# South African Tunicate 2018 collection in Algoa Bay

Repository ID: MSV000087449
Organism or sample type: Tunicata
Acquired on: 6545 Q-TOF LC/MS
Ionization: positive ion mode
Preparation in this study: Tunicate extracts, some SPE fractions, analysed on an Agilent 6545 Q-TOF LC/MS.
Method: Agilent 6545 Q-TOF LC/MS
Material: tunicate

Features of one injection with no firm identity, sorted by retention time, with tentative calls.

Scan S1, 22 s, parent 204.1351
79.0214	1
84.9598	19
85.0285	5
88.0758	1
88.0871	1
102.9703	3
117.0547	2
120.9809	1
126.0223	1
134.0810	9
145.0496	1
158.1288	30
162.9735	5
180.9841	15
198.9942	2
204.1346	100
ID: Likely formula C8H17N3O3 ([M+H]+, ion C8H18N3O3+). This scan alone may not settle the call. (p = 0.84).
Annotated peaks: 85.0285: C4H5O2+; 117.0547: C5H9O3+ (loss of C3H9N3); 134.0810: C5H12NO3+ (loss of C3H6N2); 158.1288: C7H16N3O+ (loss of CH2O2); 204.1346: C8H18N3O3+ precursor

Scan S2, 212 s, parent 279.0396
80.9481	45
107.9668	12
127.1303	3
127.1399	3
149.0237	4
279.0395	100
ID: Likely inorganic or metal-containing ion. (p = 0.65)

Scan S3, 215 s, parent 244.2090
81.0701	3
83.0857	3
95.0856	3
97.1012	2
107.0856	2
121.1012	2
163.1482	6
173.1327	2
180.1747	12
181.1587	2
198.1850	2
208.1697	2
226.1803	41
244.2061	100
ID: Small ions: 97.1012 C7H13+, 83.0857 C6H11+.

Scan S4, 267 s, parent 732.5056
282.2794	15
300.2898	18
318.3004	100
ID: Candidate ion formulas, none certain: C42H70NO9+ 0.82. Top candidate: [M+H]+ of C42H69NO9. If C42H70NO9+: peaks explained: 318.3004 C18H40NO3+, 300.2898 C18H38NO2+, 282.2794 C18H36NO+.

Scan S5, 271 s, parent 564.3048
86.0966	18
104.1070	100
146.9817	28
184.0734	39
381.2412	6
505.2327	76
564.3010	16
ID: A weak lead: LPC 20:5, C28H48NO7P, [M+Na]+. (p = 0.66).
Annotated peaks: 86.0966: C5H12N+; 104.1070: C5H14NO+; 146.9817: C2H5NaO4P+; 505.2327: C25H39NaO7P+ (loss of C3H9N); 564.3010: C28H48NNaO7P+ precursor

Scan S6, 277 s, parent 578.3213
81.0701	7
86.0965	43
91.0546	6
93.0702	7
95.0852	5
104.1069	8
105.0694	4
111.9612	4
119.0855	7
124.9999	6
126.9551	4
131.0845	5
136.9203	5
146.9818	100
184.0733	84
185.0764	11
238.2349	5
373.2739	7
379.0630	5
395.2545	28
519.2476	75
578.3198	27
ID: A weak lead: LPC 21:5, C29H50NO7P, [M+Na]+. (p = 0.76).
Annotated peaks: 81.0701: C6H9+; 86.0965: C5H12N+; 91.0546: C7H7+; 93.0702: C7H9+; 95.0852: C7H11+; 104.1069: C5H14NO+; 105.0694: C8H9+; 119.0855: C9H11+; 126.9551: C2HNaO3P+; 146.9818: C2H5NaO4P+; 373.2739: C24H37O3+; 519.2476: C26H41NaO7P+ (loss of C3H9N); 578.3198: C29H50NNaO7P+ precursor

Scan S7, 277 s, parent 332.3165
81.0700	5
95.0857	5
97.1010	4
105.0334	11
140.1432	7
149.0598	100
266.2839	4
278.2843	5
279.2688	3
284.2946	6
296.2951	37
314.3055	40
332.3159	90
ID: Likely formula C19H41NO3 ([M+H]+, ion C19H42NO3+).

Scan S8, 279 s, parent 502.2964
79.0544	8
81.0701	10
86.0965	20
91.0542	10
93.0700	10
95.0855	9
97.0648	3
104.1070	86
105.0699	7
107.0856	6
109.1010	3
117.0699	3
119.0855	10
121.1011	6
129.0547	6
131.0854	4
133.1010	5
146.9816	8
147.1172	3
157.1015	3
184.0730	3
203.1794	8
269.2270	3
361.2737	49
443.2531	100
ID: Tentative composition C25H45NO7P+. (p = 0.67).
Annotated peaks: 79.0544: C6H7+; 81.0701: C6H9+; 86.0965: C5H12N+; 91.0542: C7H7+; 93.0700: C7H9+; 95.0855: C7H11+; 104.1070: C5H14NO+; 105.0699: C8H9+; 107.0856: C8H11+; 119.0855: C9H11+; 121.1011: C9H13+; 129.0547: C6H9O3+; 133.1010: C10H13+; 203.1794: C15H23+; 361.2737: C23H37O3+

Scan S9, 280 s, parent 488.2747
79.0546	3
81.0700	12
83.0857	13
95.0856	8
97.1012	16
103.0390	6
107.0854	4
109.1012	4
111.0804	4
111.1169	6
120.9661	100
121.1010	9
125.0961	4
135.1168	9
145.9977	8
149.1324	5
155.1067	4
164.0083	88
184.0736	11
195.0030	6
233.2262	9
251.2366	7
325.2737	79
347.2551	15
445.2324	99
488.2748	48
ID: Ion formula C22H44NNaO7P+; adduct and structure open. (p = 0.98).
Annotated peaks: 81.0700: C6H9+; 83.0857: C6H11+; 95.0856: C7H11+; 97.1012: C7H13+; 103.0390: C4H7O3+; 107.0854: C8H11+; 109.1012: C8H13+; 111.1169: C8H15+; 121.1010: C9H13+; 125.0961: C8H13O+; 135.1168: C10H15+; 145.9977: C2H6NNaO3P+; 149.1324: C11H17+; 164.0083: C2H8NNaO4P+; 195.0030: C3H9NaO6P+; 233.2262: C17H29+; 251.2366: C17H31O+; 325.2737: C20H37O3+; 347.2551: C20H36NaO3+; 445.2324: C20H39NaO7P+ (loss of C2H5N); 488.2748: C22H44NNaO7P+ precursor

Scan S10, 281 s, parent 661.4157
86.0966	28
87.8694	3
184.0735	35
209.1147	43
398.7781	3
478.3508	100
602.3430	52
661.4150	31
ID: Losses from the precursor: C3H9N to 602.3430. Small ions: 86.0966 C5H12N+.

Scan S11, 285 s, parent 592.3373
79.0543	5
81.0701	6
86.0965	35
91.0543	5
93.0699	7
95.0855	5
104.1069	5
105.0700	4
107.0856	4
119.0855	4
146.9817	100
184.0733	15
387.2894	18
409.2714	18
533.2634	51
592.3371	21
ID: Likely the lipid LPC 22:5 (C30H52NO7P, [M+Na]+). (p = 0.81).
Annotated peaks: 79.0543: C6H7+; 81.0701: C6H9+; 86.0965: C5H12N+; 91.0543: C7H7+; 93.0699: C7H9+; 95.0855: C7H11+; 104.1069: C5H14NO+; 119.0855: C9H11+; 146.9817: C2H5NaO4P+; 387.2894: C25H39O3+; 533.2634: C27H43NaO7P+ (loss of C3H9N); 592.3371: C30H52NNaO7P+ precursor

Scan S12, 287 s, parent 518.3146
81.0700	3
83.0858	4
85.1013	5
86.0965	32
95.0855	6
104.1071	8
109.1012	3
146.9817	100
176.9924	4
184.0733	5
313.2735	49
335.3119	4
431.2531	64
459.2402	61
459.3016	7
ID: Losses from the precursor: C3H9N to 459.2402. Small ions: 104.1071 C5H14NO+, 95.0855 C7H11+, 86.0965 C5H12N+, 85.1013 C6H13+.

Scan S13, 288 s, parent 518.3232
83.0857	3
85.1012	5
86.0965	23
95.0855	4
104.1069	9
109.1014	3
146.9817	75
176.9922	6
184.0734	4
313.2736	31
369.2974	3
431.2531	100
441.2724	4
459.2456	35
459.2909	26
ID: A weak lead: LPC 16:0, C24H50NO7P, [M+Na]+. (p = 0.57).
Annotated peaks: 85.1012: C6H13+; 86.0965: C5H12N+; 95.0855: C7H11+; 104.1069: C5H14NO+; 146.9817: C2H5NaO4P+; 176.9922: C3H7NaO5P+; 313.2736: C19H37O3+; 431.2531: C20H41NaO6P+ (loss of C4H9NO)

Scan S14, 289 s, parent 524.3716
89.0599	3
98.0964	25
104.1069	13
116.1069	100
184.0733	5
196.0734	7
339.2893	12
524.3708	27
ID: Ion formula C26H55NO7P+; adduct and structure open. This scan alone may not settle the call. (p = 0.96).
Annotated peaks: 98.0964: C6H12N+; 104.1069: C5H14NO+; 116.1069: C6H14NO+; 196.0734: C6H15NO4P+; 339.2893: C21H39O3+; 524.3708: C26H55NO7P+ precursor

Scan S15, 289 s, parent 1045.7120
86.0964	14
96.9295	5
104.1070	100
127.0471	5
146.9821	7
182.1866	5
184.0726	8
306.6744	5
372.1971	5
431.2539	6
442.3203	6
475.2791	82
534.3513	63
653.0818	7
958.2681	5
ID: Likely formula C25H54NO7P ([2M+Na]+, ion C50H108N2NaO14P2+). Class: Glycerophospholipids. This ion alone may not settle the call. (p = 0.87).
Annotated peaks: 86.0964: C5H12N+; 104.1070: C5H14NO+

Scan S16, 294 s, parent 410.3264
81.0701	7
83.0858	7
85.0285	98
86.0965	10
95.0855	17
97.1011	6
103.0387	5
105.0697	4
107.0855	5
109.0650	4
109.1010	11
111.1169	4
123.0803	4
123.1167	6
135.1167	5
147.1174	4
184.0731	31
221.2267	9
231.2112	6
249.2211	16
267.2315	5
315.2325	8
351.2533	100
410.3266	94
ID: Losses from the precursor: C3H9N to 351.2533. Small ions: 135.1167 C10H15+, 123.1167 C9H15+, 109.1010 C8H13+, 97.1011 C7H13+, 95.0855 C7H11+, 86.0965 C5H12N+, 85.0285 C4H5O2+, 83.0858 C6H11+, 81.0701 C6H9+.

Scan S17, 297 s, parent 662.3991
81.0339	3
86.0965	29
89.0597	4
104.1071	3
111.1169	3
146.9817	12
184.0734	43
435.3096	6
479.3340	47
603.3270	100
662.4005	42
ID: Losses from the precursor: C3H9N to 603.3270. Small ions: 86.0965 C5H12N+. Candidate ion formulas, none certain: C33H57N3NaO9+ 0.23. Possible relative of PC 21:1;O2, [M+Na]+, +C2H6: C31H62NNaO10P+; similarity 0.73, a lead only.

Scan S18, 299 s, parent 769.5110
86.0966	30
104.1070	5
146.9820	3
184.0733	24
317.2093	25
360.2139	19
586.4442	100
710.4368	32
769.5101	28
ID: Losses from the precursor: C3H9N to 710.4368. Small ions: 104.1070 C5H14NO+, 86.0966 C5H12N+.

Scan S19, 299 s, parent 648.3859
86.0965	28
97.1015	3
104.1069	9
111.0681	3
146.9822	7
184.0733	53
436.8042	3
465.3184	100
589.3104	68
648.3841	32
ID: Losses from the precursor: C3H9N to 589.3104. Small ions: 104.1069 C5H14NO+, 86.0965 C5H12N+. Candidate ion formulas, none certain: C34H54N3O9+ 0.09. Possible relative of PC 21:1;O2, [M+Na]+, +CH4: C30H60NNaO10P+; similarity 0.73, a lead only.
